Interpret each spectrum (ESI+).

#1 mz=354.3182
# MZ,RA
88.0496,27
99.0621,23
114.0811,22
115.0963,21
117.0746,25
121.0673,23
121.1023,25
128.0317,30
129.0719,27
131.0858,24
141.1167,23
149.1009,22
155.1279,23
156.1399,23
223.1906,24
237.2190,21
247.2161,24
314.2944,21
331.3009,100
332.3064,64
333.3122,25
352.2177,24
Fragments with one fitting formula: 131.0858 C10H11+, 121.1023 C9H13+. Observed at 480 s.

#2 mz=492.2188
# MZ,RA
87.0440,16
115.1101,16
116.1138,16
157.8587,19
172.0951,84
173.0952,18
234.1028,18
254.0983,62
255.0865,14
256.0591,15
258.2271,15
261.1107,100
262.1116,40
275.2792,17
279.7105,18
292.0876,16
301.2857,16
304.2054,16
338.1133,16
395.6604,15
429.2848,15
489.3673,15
Fragments with one fitting formula: 87.0440 C4H7O2+. Observed at 482 s.

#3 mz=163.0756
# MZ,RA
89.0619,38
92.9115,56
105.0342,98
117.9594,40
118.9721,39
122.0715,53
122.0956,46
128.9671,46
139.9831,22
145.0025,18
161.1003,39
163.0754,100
Likely formula C10H10O2 ([M+H]+, ion C10H11O2+). Observed at 497 s.

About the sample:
Sample origin: Homo sapiens
MS platform: maXis (Bruker Daltonics maXis series)
Preparation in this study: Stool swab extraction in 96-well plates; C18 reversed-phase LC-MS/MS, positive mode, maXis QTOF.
Material: human stool
Title: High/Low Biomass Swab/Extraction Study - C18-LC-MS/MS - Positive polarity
